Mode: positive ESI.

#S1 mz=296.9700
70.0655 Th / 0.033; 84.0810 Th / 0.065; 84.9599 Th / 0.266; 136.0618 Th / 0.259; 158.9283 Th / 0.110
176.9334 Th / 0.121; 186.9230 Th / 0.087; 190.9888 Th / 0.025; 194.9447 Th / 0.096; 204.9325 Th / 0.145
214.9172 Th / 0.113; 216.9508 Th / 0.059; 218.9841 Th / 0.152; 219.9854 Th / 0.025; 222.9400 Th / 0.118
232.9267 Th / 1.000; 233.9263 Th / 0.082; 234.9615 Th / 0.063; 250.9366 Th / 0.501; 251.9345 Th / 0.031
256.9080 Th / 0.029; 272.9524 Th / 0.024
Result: Likely inorganic or metal-containing ion. Estimated probability 0.80. RT = 0.2 min

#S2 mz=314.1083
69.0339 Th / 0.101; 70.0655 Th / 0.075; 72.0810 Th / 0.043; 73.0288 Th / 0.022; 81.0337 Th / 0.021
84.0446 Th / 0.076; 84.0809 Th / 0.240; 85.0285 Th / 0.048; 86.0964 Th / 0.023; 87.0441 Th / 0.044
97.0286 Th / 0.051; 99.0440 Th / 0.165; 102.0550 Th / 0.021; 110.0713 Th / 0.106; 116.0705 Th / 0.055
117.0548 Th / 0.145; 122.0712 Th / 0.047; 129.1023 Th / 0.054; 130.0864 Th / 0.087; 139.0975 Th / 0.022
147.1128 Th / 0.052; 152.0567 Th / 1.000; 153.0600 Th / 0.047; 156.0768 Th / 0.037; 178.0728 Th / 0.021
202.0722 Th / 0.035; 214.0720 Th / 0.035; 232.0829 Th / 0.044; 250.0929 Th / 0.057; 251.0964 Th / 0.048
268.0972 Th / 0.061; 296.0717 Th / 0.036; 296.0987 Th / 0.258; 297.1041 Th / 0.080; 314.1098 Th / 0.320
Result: Likely formula C11H15N5O6 ([M+H]+, ion C11H16N5O6+). A better scan would help confirm this. Estimated probability 0.80. RT = 0.3 min.
Peaks:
  69.0339 C4H5O+
  70.0655 C4H8N+
  72.0810 C4H10N+
  84.0446 C4H6NO+
  84.0809 C5H10N+
  85.0285 C4H5O2+
  87.0441 C4H7O2+
  97.0286 C5H5O2+
  99.0440 C5H7O2+
  110.0713 C5H8N3+
  116.0705 C5H10NO2+
  117.0548 C5H9O3+
  122.0712 C6H8N3+
  129.1023 C6H13N2O+
  130.0864 C6H12NO2+
  152.0567 C5H6N5O+
  250.0929 C10H12N5O3+ loss of CH2O2 + H2O
  296.0987 C11H14N5O5+ loss of H2O
  314.1098 C11H16N5O6+ (precursor)

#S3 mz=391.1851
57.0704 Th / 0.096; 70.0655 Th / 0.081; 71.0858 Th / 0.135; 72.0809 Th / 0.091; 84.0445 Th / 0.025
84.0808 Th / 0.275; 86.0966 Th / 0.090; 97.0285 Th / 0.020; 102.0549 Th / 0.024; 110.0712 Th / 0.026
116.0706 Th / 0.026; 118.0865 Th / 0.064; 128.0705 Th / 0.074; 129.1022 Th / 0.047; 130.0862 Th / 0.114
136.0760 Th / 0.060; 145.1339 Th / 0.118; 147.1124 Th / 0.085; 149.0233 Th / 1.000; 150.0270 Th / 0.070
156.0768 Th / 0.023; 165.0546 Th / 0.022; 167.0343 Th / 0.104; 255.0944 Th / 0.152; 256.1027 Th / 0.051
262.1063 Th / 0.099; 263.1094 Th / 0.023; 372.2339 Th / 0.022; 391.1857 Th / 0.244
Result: Fragments with one fitting formula: 147.1124 C6H15N2O2+, 118.0865 C5H12NO2+, 86.0966 C5H12N+, 84.0808 C5H10N+, 72.0809 C4H10N+, 71.0858 C5H11+, 70.0655 C4H8N+, 57.0704 C4H9+. Commonly read as 84.0808 (lysine or pipecolate immonium), though other structures fit. RT = 0.3 min

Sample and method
Organism or sample type: Mus musculus
Mass spectrometer: Q Exactive
Study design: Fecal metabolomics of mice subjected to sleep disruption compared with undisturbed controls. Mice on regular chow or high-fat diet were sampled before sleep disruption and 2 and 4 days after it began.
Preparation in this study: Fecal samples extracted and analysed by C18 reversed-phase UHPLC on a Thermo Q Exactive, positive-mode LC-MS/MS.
Sample metadata: medium: high-fat diet; latitude and longitude as deposited: 42.06 N, 87.67 W; material: feces; treatment: control (no sleep disruption); method: C18 RP UHPLC, Q Exactive, positive mode; time: day 4 of sleep disruption; strain: C57BL/6N
Title: ONR MouseStudy
